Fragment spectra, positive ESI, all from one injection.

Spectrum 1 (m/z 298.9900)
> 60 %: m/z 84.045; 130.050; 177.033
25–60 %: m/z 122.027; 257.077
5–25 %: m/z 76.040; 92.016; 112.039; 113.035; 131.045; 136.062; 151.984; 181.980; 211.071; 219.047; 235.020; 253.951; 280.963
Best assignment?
Low-mass fragments fit 113.035 C4H5N2O2+, 84.045 C4H6NO+, 76.040 C2H6NO2+. Possible markers: 84.045 (glutamate or glutamine fragment). No formula scored well. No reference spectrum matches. tR 0.3 min.

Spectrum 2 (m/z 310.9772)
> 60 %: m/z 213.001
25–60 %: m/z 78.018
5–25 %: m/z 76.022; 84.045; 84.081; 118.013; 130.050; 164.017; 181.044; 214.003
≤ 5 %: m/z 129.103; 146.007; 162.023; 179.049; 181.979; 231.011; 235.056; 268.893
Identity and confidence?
Precursor loses H3PO4 to 213.001. Low-mass fragments fit 84.081 C5H10N+, 84.045 C4H6NO+. No formula scored well. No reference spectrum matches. tR 0.3 min.

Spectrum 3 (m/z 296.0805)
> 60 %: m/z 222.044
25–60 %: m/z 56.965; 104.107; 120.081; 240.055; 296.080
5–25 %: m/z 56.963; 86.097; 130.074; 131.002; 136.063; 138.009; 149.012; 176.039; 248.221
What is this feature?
Low-mass fragments fit 120.081 C8H10N+, 104.107 C5H14NO+, 86.097 C5H12N+. Possible markers: 120.081 (phenylalanine immonium), 104.107 (choline). No formula scored well. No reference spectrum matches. tR 0.5 min.

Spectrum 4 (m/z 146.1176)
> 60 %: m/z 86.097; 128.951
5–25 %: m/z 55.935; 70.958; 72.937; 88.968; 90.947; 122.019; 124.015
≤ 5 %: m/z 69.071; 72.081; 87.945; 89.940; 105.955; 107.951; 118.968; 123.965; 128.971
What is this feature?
Composition C7H16NO2+; not identified further. Much of the strong signal is not assigned to this ion. tR 0.8 min.

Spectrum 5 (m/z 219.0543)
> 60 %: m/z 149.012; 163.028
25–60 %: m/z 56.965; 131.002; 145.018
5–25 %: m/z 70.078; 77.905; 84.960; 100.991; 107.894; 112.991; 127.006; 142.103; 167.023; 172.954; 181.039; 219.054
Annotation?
Likely calcium adduct ion: CaC7H15O5+. tR 1.3 min.

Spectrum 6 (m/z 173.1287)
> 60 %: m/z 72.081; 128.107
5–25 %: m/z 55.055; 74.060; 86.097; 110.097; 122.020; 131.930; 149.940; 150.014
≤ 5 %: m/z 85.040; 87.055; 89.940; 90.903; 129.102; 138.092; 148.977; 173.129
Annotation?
Best ion formula, uncertain: C8H17N2O2+. Class: Carboxylic acids and derivatives. tR 2.4 min.
Peak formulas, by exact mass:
55.055 C4H7+
72.081 C4H10N+
74.060 C3H8NO+ loss of C5H9NO
86.097 C5H12N+ loss of C3H5NO2
110.097 C7H12N+ loss of CH5NO2
128.107 C7H14NO+ loss of CH3NO
173.129 precursor

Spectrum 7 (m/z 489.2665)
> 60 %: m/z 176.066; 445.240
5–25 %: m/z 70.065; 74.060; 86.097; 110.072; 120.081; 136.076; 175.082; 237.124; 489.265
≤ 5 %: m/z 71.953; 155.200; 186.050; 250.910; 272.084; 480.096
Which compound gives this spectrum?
Best ion formula, uncertain: C20H37N6O8+. This ion alone may not settle the call. tR 3.0 min.
Peak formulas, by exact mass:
70.065 C4H8N+
74.060 C3H8NO+
86.097 C5H12N+
110.072 C5H8N3+
120.081 C8H10N+
136.076 C8H10NO+
175.082 C5H11N4O3+
176.066 C5H10N3O4+
186.050 C6H8N3O4+
237.124 C12H17N2O3+
272.084 C5H14N5O8+
445.240 C18H33N6O7+ loss of C2H4O
489.265 precursor

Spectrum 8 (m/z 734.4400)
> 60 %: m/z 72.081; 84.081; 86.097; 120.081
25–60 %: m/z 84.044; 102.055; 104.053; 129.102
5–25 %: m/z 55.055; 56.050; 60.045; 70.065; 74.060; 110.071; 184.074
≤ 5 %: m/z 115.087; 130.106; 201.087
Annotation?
Low-mass fragments fit 129.102 C6H13N2O+, 120.081 C8H10N+, 110.071 C5H8N3+, 102.055 C4H8NO2+, 86.097 C5H12N+, 84.081 C5H10N+, 84.044 C4H6NO+, 74.060 C3H8NO+, 72.081 C4H10N+, 70.065 C4H8N+, 60.045 C2H6NO+, 56.050 C3H6N+, 55.055 C4H7+. Possible markers: 120.081 (phenylalanine immonium), 110.071 (histidine immonium), 84.081 (lysine or pipecolate immonium). No formula scored well. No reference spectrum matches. tR 4.2 min.

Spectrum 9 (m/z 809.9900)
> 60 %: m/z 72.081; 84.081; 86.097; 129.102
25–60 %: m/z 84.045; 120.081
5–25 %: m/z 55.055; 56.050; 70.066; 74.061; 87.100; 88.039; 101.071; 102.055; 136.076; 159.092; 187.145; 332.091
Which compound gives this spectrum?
Low-mass fragments fit 159.092 C10H11N2+, 136.076 C8H10NO+, 129.102 C6H13N2O+, 120.081 C8H10N+, 102.055 C4H8NO2+, 101.071 C4H9N2O+, 88.039 C3H6NO2+, 86.097 C5H12N+, 84.081 C5H10N+, 84.045 C4H6NO+, 74.061 C3H8NO+, 72.081 C4H10N+, 70.066 C4H8N+, 56.050 C3H6N+, 55.055 C4H7+. Possible markers: 120.081 (phenylalanine immonium), 86.097 (leucine or isoleucine immonium), 84.081 (lysine or pipecolate immonium). No formula scored well. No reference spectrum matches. tR 4.2 min.

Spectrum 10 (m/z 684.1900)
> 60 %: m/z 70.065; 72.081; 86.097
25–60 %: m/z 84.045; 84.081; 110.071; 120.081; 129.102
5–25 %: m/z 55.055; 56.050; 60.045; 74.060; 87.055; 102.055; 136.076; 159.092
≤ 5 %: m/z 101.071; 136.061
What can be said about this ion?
Low-mass fragments fit 159.092 C10H11N2+, 136.076 C8H10NO+, 129.102 C6H13N2O+, 120.081 C8H10N+, 110.071 C5H8N3+, 102.055 C4H8NO2+, 87.055 C3H7N2O+, 86.097 C5H12N+, 84.081 C5H10N+, 84.045 C4H6NO+, 74.060 C3H8NO+, 72.081 C4H10N+, 70.065 C4H8N+, 60.045 C2H6NO+, 56.050 C3H6N+, 55.055 C4H7+. Possible markers: 136.076 (tyrosine immonium), 120.081 (phenylalanine immonium), 110.071 (histidine immonium). No formula scored well. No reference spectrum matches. tR 4.5 min.

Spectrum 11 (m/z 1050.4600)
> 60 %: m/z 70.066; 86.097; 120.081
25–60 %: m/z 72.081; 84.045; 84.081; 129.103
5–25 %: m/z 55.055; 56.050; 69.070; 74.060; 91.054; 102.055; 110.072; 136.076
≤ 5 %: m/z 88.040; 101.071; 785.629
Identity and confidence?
Low-mass fragments fit 136.076 C8H10NO+, 129.103 C6H13N2O+, 120.081 C8H10N+, 110.072 C5H8N3+, 102.055 C4H8NO2+, 91.054 C7H7+, 86.097 C5H12N+, 84.081 C5H10N+, 84.045 C4H6NO+, 74.060 C3H8NO+, 72.081 C4H10N+, 70.066 C4H8N+, 69.070 C5H9+, 56.050 C3H6N+, 55.055 C4H7+. Possible markers: 136.076 (tyrosine immonium), 120.081 (phenylalanine immonium), 110.072 (histidine immonium). No formula scored well. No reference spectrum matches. tR 4.6 min.

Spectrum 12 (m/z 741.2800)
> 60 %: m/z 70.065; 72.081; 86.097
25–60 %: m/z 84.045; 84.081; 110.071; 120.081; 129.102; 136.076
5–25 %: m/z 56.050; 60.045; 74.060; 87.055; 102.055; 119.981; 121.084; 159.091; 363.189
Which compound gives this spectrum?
Low-mass fragments fit 136.076 C8H10NO+, 129.102 C6H13N2O+, 120.081 C8H10N+, 110.071 C5H8N3+, 102.055 C4H8NO2+, 87.055 C3H7N2O+, 86.097 C5H12N+, 84.081 C5H10N+, 84.045 C4H6NO+, 74.060 C3H8NO+, 72.081 C4H10N+, 70.065 C4H8N+, 60.045 C2H6NO+, 56.050 C3H6N+. Possible markers: 136.076 (tyrosine immonium), 120.081 (phenylalanine immonium), 110.071 (histidine immonium). No formula scored well. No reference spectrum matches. tR 5.0 min.

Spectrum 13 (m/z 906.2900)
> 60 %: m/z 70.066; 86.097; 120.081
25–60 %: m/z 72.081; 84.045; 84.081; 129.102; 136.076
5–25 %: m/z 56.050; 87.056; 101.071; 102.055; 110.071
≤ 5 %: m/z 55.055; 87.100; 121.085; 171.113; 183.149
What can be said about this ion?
Low-mass fragments fit 136.076 C8H10NO+, 129.102 C6H13N2O+, 120.081 C8H10N+, 110.071 C5H8N3+, 102.055 C4H8NO2+, 101.071 C4H9N2O+, 87.056 C3H7N2O+, 86.097 C5H12N+, 84.081 C5H10N+, 84.045 C4H6NO+, 72.081 C4H10N+, 70.066 C4H8N+, 56.050 C3H6N+. Possible markers: 136.076 (tyrosine immonium), 120.081 (phenylalanine immonium), 110.071 (histidine immonium). No formula scored well. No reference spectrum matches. tR 5.2 min.

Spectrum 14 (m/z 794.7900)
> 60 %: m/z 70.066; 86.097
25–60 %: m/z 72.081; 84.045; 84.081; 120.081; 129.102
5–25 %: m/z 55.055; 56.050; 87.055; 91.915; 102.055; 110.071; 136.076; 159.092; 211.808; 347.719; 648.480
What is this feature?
Low-mass fragments fit 159.092 C10H11N2+, 129.102 C6H13N2O+, 120.081 C8H10N+, 110.071 C5H8N3+, 102.055 C4H8NO2+, 87.055 C3H7N2O+, 86.097 C5H12N+, 84.081 C5H10N+, 84.045 C4H6NO+, 72.081 C4H10N+, 70.066 C4H8N+, 56.050 C3H6N+, 55.055 C4H7+. Possible markers: 120.081 (phenylalanine immonium), 110.071 (histidine immonium), 86.097 (leucine or isoleucine immonium). No formula scored well. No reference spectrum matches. tR 5.4 min.

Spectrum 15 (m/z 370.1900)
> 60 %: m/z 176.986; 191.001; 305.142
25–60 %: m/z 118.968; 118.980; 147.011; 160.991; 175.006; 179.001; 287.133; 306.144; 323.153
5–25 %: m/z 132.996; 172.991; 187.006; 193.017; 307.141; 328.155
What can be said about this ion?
Tentative formulas, best first: C15H32NO7S+ (91% of fragment height). Under C15H32NO7S+: main product ions: 323.153 C14H27O6S+, 305.142 C14H25O5S+, 287.133 C14H23O4S+, 193.017 C6H9O5S+, 191.001 C6H7O5S+, 187.006 C7H7O4S+, 179.001 C5H7O5S+, 176.986 C5H5O5S+, 175.006 C6H7O4S+, 172.991 C6H5O4S+, 160.991 C5H5O4S+, 147.011 C5H7O3S+, 132.996 C4H5O3S+, 118.980 C3H3O3S+. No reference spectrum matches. tR 7.5 min.

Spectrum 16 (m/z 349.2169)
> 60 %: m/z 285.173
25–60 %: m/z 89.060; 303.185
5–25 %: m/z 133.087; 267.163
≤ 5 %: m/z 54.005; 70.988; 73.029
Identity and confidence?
Low-mass fragments fit 133.087 C6H13O3+, 89.060 C4H9O2+. Possible markers: 89.060 (polyethylene glycol unit). No formula scored well. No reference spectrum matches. tR 7.5 min.

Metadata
Species: Mus musculus
Acquired on: Q Exactive
Preparation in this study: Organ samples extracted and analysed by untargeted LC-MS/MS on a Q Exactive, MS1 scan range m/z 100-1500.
Sex: female
Material: trachea
Project: ABX 3D Mouse Plates 22-28
